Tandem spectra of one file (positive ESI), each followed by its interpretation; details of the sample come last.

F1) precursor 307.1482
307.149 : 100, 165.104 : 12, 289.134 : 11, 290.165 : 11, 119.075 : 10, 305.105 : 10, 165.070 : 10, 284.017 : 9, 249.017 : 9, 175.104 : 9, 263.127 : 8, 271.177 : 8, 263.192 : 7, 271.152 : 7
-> Tentative composition C15H24NaO5+. This ion alone may not settle the call. RT 169 s.

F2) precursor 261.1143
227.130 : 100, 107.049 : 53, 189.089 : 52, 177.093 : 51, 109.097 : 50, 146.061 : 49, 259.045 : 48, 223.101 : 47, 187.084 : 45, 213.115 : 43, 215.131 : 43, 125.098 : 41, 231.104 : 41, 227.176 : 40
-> Mass differences fit CH2O to 231.104. RT 183 s.

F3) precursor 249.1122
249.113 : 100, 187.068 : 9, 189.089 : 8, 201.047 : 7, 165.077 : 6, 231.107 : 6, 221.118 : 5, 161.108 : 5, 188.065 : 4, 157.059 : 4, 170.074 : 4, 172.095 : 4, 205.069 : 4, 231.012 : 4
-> Tentative composition C14H17O4+. A better scan would help confirm this. RT 172 s.

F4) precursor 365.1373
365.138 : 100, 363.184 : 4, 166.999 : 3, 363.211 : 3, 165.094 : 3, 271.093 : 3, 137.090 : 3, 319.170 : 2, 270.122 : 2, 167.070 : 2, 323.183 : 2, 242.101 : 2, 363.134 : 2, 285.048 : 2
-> Tentative composition C20H22NaO5+. This ion alone may not settle the call. RT 185 s.

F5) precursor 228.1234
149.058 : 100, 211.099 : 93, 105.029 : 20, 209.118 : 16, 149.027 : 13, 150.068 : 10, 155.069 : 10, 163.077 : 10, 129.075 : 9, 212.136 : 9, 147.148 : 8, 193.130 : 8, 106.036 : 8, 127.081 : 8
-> Ion formula C11H18NO4+; adduct and structure open. A better scan would help confirm this. Much of the strong signal is not assigned to this ion. RT 198 s.

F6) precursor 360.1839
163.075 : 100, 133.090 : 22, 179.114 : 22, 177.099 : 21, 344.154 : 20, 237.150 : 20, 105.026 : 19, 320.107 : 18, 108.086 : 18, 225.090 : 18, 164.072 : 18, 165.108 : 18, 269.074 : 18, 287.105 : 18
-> Tentative composition C20H26NO5+. A better scan would help confirm this. RT 184 s.
Peak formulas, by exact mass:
  237.150: C14H21O3+
  225.090: C15H13O2+
  164.072: C9H10NO2+
  163.075: C10H11O2+

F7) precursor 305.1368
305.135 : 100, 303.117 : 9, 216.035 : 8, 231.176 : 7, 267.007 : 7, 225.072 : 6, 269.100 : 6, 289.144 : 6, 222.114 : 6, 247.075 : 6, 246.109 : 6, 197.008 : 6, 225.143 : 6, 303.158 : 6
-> Tentative composition C15H22NaO5+. This ion alone may not settle the call. RT 204 s.

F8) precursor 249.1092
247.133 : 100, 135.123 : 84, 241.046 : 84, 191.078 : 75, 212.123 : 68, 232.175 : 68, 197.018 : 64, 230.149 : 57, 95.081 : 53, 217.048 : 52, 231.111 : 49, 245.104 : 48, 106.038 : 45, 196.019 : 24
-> Tentative composition C14H17O4+. A better scan would help confirm this. Much of the strong signal is not assigned to this ion. RT 175 s.

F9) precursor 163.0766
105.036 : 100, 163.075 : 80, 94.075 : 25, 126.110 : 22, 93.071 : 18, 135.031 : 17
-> Ion formula C10H11O2+; adduct and structure open. A better scan would help confirm this. Much of the strong signal is not assigned to this ion. RT 199 s.

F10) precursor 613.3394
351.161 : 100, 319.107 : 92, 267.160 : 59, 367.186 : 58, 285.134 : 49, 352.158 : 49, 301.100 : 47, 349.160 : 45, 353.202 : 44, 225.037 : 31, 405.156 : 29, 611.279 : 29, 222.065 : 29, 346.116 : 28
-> Ion formula C26H54NaO14+; adduct and structure open. This ion alone may not settle the call. RT 179 s.

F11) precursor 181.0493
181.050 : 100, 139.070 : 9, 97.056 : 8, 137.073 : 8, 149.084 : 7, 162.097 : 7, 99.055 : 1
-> Tentative composition C9H9O4+. A better scan would help confirm this. RT 173 s.

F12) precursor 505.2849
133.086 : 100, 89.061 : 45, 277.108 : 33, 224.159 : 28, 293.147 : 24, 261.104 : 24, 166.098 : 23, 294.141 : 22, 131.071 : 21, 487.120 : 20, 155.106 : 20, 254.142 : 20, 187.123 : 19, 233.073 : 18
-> By mass alone: 89.061 C4H9O2+. Often a marker: 89.061 (polyethylene glycol unit); isomers are possible. RT 206 s.

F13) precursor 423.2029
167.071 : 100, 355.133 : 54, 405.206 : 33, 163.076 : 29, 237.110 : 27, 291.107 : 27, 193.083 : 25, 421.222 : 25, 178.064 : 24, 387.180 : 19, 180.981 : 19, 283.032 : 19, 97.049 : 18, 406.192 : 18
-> Tentative composition C22H31O8+. A better scan would help confirm this. Much of the strong signal is not assigned to this ion. RT 182 s.

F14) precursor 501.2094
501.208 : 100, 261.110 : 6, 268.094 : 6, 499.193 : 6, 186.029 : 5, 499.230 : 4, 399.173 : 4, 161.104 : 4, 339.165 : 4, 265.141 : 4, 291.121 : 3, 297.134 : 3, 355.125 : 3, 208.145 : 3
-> Tentative composition C25H34NaO9+. This ion alone may not settle the call. RT 189 s.

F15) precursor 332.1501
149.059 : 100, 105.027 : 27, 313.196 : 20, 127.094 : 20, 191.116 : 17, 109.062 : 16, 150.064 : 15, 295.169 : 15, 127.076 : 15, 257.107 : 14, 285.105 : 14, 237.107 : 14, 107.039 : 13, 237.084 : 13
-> Tentative composition C18H22NO5+. A better scan would help confirm this. Much of the strong signal is not assigned to this ion. RT 169 s.

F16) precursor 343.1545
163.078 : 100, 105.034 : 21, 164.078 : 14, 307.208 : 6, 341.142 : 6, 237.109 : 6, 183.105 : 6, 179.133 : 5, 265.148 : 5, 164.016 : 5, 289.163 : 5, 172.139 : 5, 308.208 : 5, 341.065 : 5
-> Ion formula C20H23O5+; adduct and structure open. Much of the strong signal is not assigned to this ion. RT 199 s.

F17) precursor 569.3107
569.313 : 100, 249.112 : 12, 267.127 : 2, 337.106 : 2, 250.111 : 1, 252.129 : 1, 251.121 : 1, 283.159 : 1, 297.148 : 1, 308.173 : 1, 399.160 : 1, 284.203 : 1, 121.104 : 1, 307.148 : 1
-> [M+Na]+ of C24H50O13; best candidate, uncertain: dodecaethylene glycol, OCCOCCOCCOCCOCCOCCOCCOCCOCCOCCOCCOCCO. This ion alone may not settle the call. RT 171 s.

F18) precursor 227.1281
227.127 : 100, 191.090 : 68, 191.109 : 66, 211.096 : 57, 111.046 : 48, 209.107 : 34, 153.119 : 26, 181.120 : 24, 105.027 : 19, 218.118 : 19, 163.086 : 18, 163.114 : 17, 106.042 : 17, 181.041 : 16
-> Tentative composition C12H19O4+. RT 200 s.

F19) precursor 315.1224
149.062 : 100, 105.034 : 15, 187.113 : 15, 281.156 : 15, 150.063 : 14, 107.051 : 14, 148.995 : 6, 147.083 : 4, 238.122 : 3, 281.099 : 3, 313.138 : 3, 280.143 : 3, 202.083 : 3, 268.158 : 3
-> Likely formula C18H18O5 ([M+H]+, ion C18H19O5+). Much of the strong signal is not assigned to this ion. RT 190 s.

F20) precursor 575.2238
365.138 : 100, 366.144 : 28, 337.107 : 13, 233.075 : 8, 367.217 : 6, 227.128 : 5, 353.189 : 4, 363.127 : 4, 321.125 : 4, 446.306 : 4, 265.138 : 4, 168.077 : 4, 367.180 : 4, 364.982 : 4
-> Likely formula C31H36O9 ([M+Na]+, ion C31H36NaO9+). A better scan would help confirm this. RT 201 s.
Peak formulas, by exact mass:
  363.127: C22H19O5+
  321.125: C22H18NaO+

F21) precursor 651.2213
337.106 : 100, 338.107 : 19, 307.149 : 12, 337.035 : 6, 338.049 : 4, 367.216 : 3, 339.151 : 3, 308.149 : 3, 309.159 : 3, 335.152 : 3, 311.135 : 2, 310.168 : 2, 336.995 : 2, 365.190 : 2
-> Ion formula C36H36NaO10+; adduct and structure open. A better scan would help confirm this. RT 184 s.

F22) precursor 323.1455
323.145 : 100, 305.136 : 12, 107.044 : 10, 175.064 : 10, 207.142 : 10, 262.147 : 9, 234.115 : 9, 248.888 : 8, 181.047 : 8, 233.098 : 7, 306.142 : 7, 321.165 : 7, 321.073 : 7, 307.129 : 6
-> Mass differences fit H2O to 305.136. Tentative formulas, best first: C13H27N2O3S2+, score 0.22. RT 169 s.

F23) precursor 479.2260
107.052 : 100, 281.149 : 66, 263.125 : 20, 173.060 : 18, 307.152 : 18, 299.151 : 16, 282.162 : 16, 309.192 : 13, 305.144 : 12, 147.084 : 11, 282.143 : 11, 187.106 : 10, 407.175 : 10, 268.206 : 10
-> Tentative composition C25H35O9+. A better scan would help confirm this. Much of the strong signal is not assigned to this ion. RT 191 s.

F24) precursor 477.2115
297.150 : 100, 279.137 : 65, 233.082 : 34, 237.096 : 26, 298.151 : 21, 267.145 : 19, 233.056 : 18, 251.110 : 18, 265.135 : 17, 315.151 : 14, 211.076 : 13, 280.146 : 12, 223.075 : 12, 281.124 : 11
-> Tentative composition C25H33O9+. RT 199 s.
Peak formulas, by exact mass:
  297.150: C19H21O3+
  281.124: C11H21O8+
  279.137: C19H19O2+
  267.145: C11H23O7+
  251.110: C10H19O7+
  237.096: C9H17O7+
  233.082: C13H13O4+
  223.075: C15H11O2+
  211.076: C14H11O2+

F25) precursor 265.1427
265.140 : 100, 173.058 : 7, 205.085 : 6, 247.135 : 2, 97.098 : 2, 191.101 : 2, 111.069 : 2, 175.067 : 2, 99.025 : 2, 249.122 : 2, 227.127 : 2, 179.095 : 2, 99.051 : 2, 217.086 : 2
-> Tentative composition C15H21O4+. RT 185 s.

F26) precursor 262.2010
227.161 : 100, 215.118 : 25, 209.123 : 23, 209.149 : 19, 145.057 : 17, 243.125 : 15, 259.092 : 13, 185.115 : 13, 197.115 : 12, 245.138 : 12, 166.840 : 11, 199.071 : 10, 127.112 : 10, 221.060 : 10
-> Ion formula C13H28NO4+; adduct and structure open. A better scan would help confirm this. RT 175 s.

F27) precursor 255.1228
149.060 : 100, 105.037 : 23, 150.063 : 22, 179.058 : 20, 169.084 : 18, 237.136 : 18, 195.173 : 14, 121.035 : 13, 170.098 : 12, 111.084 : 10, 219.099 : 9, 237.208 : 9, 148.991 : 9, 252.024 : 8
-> Tentative composition C13H19O5+. A better scan would help confirm this. Much of the strong signal is not assigned to this ion. RT 207 s.

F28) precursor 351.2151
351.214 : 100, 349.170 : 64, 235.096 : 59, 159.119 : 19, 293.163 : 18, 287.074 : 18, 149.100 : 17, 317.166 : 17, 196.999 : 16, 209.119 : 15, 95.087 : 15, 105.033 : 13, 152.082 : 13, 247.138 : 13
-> Tentative composition C18H32NaO5+. This ion alone may not settle the call. RT 203 s.

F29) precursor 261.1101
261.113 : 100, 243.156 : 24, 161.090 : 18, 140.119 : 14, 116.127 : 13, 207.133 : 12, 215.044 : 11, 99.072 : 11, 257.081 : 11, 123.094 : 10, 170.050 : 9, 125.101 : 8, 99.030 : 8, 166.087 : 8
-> Tentative composition C13H18NaO4+. This ion alone may not settle the call. RT 208 s.

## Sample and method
Sample origin: Homo sapiens
Mass spectrometer: maXis
Sample metadata: method: reverse phase C18, positive ESI, maXis II; extract: 80% methanol; material: skin swab; clinical group: deceased; treatment: decomposition of donor body outdoors
Study: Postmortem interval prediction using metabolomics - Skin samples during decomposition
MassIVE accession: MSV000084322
